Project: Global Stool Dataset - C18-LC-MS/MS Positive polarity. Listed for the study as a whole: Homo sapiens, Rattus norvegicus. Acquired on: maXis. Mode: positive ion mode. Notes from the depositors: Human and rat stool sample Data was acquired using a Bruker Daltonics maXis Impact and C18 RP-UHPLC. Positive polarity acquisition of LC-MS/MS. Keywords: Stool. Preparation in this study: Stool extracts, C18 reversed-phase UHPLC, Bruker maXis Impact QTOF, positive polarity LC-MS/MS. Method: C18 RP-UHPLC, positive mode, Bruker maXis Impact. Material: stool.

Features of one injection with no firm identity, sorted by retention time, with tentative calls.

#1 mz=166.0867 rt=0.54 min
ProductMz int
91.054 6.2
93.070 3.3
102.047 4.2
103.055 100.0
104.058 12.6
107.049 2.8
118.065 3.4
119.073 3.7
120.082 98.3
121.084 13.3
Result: Composition C9H12NO2+; not identified further.

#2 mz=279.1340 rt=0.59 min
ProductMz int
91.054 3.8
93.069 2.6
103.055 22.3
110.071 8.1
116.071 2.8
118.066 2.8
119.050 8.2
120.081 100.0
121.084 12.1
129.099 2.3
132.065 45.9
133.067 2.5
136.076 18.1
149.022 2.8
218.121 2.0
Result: [M+H]+ of C14H18N2O4; a weak lead is tyrosyl-proline, NC(Cc1ccc(O)cc1)C(=O)N1CCCC1C(=O)O or something close to it. Class: Carboxylic acids and derivatives.
Peak assignments: 103.055 = C8H7+ | 119.050 = C8H7O+ | 120.081 = C8H10N+ | 132.065 = C5H10NO3+ | 136.076 = C8H10NO+
Structure candidates for C14H18N2O4 [M+H]+, most likely first: tyrosyl-proline, NC(Cc1ccc(O)cc1)C(=O)N1CCCC1C(=O)O, p=0.61 | NC(Cc1ccccc1)C(=O)N1CC(O)CC1C(=O)O, p=0.04 | other, p=0.35

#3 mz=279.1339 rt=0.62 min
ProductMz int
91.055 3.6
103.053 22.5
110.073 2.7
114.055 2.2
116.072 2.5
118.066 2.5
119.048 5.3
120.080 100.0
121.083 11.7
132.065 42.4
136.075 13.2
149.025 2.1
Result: [M+H]+ of C14H18N2O4; a weak lead is tyrosyl-proline, NC(Cc1ccc(O)cc1)C(=O)N1CCCC1C(=O)O or something close to it.
Peak assignments: 103.053 = C8H7+ | 119.048 = C8H7O+ | 120.080 = C8H10N+ | 132.065 = C5H10NO3+ | 136.075 = C8H10NO+
Structure candidates for C14H18N2O4 [M+H]+, most likely first: tyrosyl-proline, NC(Cc1ccc(O)cc1)C(=O)N1CCCC1C(=O)O, p=0.62 | NC(Cc1ccccc1)C(=O)N1CC(O)CC1C(=O)O, p=0.04 | other, p=0.34

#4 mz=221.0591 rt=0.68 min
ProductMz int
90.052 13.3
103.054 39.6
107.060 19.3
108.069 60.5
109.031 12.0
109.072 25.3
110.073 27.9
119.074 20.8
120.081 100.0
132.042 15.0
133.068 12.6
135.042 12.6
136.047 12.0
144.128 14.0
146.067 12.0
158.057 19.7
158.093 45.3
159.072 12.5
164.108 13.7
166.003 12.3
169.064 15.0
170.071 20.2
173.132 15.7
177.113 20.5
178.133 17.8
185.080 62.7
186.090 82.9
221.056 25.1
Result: Ion formula probably C10H10ClN4+. A better scan would help confirm this.

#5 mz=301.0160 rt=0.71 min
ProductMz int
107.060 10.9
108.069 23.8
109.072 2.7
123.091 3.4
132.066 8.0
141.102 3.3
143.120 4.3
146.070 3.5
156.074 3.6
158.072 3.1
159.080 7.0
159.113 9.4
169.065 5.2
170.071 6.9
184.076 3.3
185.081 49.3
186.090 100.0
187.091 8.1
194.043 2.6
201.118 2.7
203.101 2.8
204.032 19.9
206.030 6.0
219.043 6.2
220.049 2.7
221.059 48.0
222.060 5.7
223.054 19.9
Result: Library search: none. No formula scored well. Losses from the precursor: SO3 to 221.059.

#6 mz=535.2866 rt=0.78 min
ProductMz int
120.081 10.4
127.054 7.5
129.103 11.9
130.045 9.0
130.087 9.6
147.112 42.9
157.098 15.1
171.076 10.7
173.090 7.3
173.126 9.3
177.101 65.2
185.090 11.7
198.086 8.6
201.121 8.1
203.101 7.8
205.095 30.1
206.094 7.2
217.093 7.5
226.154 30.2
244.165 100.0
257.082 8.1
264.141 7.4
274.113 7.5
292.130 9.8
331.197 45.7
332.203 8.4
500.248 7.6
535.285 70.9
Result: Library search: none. No formula scored well. Fragments with one fitting formula: 147.112 C6H15N2O2+, 130.087 C6H12NO2+, 129.103 C6H13N2O+, 127.054 C10H7+, 120.081 C8H10N+.

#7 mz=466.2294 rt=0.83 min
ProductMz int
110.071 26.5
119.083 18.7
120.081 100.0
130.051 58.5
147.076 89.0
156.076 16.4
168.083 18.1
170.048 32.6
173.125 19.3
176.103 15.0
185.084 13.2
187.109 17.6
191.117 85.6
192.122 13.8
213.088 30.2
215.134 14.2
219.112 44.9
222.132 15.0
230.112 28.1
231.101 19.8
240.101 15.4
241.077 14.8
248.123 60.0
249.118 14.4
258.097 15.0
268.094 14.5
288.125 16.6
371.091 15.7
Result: Ion formula probably C21H32N5O7+.
Peak assignments: 110.071 = C5H8N3+ | 120.081 = C8H10N+ | 130.051 = C8H6N2+• | 147.076 = C5H11N2O3+ | 156.076 = C6H10N3O2+ | 170.048 = C10H6N2O+• | 176.103 = C6H14N3O3+ | 185.084 = C12H11NO+• | 187.109 = C11H13N3+• | 191.117 = C11H15N2O+ | 213.088 = C9H13N2O4+ | 219.112 = C12H15N2O2+ | 222.132 = C9H20NO5+ | 230.112 = C9H16N3O4+ | 231.101 = C14H15O3+ | 240.101 = C15H14NO2+ | 241.077 = C5H13N4O7+ | 248.123 = C9H18N3O5+ | 249.118 = C8H17N4O5+ | 288.125 = C19H16N2O+•

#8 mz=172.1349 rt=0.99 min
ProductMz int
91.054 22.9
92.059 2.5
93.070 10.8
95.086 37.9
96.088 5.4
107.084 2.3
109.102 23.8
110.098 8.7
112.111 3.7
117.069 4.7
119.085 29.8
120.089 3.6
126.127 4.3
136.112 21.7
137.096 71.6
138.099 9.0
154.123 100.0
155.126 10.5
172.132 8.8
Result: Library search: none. No formula scored well. Fragments with one fitting formula: 154.123 C9H16NO+, 109.102 C8H13+, 95.086 C7H11+.

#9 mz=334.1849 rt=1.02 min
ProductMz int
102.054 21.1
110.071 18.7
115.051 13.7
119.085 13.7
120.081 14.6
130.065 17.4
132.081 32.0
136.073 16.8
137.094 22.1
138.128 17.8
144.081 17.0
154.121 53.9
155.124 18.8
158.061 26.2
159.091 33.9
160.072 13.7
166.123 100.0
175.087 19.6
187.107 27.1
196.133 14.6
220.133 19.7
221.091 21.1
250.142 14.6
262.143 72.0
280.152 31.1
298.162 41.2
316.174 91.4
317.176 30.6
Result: Ion C15H28NO7+, likely [M+H]+ of C15H27NO7; structure open. A better scan would help confirm this.
Peak assignments: 102.054 = C4H8NO2+ | 119.085 = C9H11+ | 120.081 = C8H10N+ | 130.065 = C9H8N+ | 132.081 = C9H10N+ | 138.128 = C9H16N+ | 144.081 = C10H10N+ | 166.123 = C10H16NO+ | 196.133 = C11H18NO2+ | 220.133 = C13H18NO2+ | 250.142 = C14H20NO3+ loss of CH8O4 | 262.143 = C15H20NO3+ loss of H8O4 | 280.152 = C15H22NO4+ loss of 3 H2O | 298.162 = C15H24NO5+ loss of 2 H2O | 316.174 = C15H26NO6+ loss of H2O

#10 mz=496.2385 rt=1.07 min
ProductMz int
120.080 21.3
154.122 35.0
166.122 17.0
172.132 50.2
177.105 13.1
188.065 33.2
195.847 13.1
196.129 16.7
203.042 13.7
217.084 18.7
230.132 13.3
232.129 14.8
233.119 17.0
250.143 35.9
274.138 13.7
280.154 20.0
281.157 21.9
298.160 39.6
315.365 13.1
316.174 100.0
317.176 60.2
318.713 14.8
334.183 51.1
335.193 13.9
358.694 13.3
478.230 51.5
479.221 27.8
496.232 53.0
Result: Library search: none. No formula scored well. Losses from the precursor: H2O to 478.230, C6H12O6 to 316.174, C12H20O10 to 172.132.

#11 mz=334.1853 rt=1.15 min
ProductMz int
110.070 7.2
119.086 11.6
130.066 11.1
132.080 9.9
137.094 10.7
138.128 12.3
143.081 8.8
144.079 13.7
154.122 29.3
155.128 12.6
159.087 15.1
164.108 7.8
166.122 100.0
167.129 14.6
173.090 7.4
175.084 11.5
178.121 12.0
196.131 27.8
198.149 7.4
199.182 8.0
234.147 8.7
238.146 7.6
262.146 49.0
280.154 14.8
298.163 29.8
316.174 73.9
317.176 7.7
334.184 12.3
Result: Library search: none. No formula scored well. Losses from the precursor: H2O to 316.174, 2 H2O to 298.163, 3 H2O to 280.154, C6H12O6 to 154.122. Fragments with one fitting formula: 164.108 C10H14NO+, 138.128 C9H16N+, 132.080 C9H10N+, 130.066 C9H8N+, 119.086 C9H11+.

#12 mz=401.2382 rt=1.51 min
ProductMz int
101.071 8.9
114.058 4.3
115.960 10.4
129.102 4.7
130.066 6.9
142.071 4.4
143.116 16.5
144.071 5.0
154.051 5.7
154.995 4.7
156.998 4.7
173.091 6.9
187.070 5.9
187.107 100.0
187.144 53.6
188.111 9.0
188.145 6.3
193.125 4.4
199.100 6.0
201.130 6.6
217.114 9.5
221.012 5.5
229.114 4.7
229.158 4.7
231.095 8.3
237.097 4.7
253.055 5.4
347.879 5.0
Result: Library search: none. No formula scored well. Fragments with one fitting formula: 130.066 C9H8N+, 101.071 C4H9N2O+.

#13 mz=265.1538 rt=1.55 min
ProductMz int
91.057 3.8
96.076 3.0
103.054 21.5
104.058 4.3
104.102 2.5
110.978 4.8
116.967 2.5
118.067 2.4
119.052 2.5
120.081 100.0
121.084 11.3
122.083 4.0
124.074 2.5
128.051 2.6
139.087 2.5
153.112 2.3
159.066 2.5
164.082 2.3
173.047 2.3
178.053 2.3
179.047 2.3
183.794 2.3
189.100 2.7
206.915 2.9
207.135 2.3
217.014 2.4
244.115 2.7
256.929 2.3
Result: Ion C14H21N2O3+, likely [M+H]+ of C14H20N2O3; structure open. A better scan would help confirm this.
Peak assignments: 103.054 = C8H7+ | 120.081 = C8H10N+
Structure candidates for C14H20N2O3 [M+H]+, most likely first: Phenylalanylvaline, CC(C)C(NC(=O)C(N)Cc1ccccc1)C(=O)O, p=0.14 | CCOC(=O)C(C)NC(=O)C(N)Cc1ccccc1, p=0.03 | other, p=0.83

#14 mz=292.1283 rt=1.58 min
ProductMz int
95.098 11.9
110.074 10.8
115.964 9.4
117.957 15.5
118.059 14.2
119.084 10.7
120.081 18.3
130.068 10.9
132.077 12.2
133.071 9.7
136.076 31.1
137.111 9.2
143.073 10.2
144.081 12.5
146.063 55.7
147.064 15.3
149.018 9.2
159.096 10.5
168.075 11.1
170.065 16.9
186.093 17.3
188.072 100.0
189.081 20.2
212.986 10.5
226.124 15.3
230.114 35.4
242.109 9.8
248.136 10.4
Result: Ion formula probably C14H18N3O4+.

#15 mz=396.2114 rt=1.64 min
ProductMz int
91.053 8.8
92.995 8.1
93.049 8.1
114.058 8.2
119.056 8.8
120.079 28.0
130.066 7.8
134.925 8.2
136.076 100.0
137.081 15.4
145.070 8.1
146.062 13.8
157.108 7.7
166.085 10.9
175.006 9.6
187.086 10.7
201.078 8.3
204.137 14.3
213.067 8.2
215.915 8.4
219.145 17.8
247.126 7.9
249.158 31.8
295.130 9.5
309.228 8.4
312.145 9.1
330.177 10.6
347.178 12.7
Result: Ion C19H30N3O6+, likely [M+H]+ of C19H29N3O6; structure open. A better scan would help confirm this.
Peak assignments: 91.053 = C7H7+ | 120.079 = C8H10N+ | 130.066 = C9H8N+ | 136.076 = C8H10NO+ | 187.086 = C11H11N2O+ | 204.137 = C13H18NO+ | 249.158 = C14H21N2O2+ | 295.130 = C14H19N2O5+ | 312.145 = C15H22NO6+ loss of C4H8N2 | 330.177 = C15H26N2O6+•

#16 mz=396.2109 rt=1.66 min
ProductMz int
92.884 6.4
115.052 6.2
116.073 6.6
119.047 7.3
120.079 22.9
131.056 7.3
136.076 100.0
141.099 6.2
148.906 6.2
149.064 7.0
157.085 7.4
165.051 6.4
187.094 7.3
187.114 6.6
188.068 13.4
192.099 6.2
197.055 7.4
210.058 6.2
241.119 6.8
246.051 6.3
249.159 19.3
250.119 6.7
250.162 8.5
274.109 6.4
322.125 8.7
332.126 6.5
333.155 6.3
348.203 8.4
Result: Ion formula probably C19H30N3O6+.
Peak assignments: 120.079 = C8H10N+ | 136.076 = C8H10NO+ | 157.085 = C8H13O3+ | 165.051 = C4H9N2O5+ | 197.055 = C8H9N2O4+ | 249.159 = C14H21N2O2+

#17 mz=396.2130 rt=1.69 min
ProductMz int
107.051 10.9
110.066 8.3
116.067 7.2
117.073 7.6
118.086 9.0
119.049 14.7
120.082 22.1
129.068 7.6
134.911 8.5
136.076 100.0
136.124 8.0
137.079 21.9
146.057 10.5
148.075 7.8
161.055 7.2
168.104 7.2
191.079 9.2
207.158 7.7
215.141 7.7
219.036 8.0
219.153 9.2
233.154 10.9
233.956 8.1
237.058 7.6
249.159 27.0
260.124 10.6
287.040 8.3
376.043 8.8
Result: Ion C19H30N3O6+, likely [M+H]+ of C19H29N3O6; structure open.
Peak assignments: 118.086 = C5H12NO2+ | 119.049 = C8H7O+ | 120.082 = C8H10N+ | 136.076 = C8H10NO+ | 148.075 = C9H10NO+ | 161.055 = C5H9N2O4+ | 207.158 = C10H23O4+ | 233.154 = C15H21O2+ | 249.159 = C14H21N2O2+ | 260.124 = C10H18N3O5+
Structure candidates for C19H29N3O6 [M+H]+, most likely first: Tyr-Ile-Thr, CCC(C)C(NC(=O)C(N)Cc1ccc(O)cc1)C(=O)NC(C(=O)O)C(C)O, p=0.05 | Tyr-Leu-Thr, CC(C)CC(NC(=O)C(N)Cc1ccc(O)cc1)C(=O)NC(C(=O)O)C(C)O, p=0.05 | Tyr-Thr-Ile, CCC(C)C(NC(=O)C(NC(=O)C(N)Cc1ccc(O)cc1)C(C)O)C(=O)O, p=0.04 | other, p=0.86

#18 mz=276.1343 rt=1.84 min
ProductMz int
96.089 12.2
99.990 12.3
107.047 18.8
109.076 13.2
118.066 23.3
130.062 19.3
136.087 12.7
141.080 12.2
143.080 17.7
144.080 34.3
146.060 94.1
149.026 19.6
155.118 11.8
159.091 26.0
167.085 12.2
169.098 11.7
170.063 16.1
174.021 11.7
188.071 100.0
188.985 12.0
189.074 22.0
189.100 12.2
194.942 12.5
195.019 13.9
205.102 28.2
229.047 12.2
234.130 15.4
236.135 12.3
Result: Ion formula probably C14H18N3O3+.
Peak assignments: 99.990 = C2N2O3+• | 107.047 = C5H5N3+• | 109.076 = C6H9N2+ | 136.087 = C7H10N3+ | 144.080 = C10H10N+ | 146.060 = C9H8NO+ | 155.118 = C8H15N2O+ | 159.091 = C10H11N2+ | 167.085 = C13H11+ | 169.098 = C8H13N2O2+ | 188.071 = C11H10NO2+ loss of C3H8N2O
Structure candidates for C14H17N3O3 [M+H]+, most likely first: Alanyl-tryptophan, CC(N)C(=O)NC(Cc1c[nH]c2ccccc12)C(=O)O, p=0.30 | tryptophylalanine, CC(NC(=O)C(N)Cc1c[nH]c2ccccc12)C(=O)O, p=0.03 | 2-(3-aminopropanoylamino)-3-(1H-indol-3-yl)propanoic acid, NCCC(=O)NC(Cc1c[nH]c2ccccc12)C(=O)O (in silico), p=0.03 | other, p=0.64

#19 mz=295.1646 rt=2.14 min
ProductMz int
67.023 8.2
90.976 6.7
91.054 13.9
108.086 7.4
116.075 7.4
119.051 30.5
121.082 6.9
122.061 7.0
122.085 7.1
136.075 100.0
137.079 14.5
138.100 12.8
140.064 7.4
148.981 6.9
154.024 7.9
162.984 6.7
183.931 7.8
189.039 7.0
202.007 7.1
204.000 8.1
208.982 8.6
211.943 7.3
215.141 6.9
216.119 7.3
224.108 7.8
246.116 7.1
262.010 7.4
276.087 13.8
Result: [M+H]+ of C15H22N2O4; a weak lead is H-Leu-Tyr-OH, CC(C)CC(N)C(=O)NC(Cc1ccc(O)cc1)C(=O)O or something close to it.
Peak assignments: 91.054 = C7H7+ | 136.075 = C8H10NO+ | 224.108 = C15H14NO+ loss of H9NO3
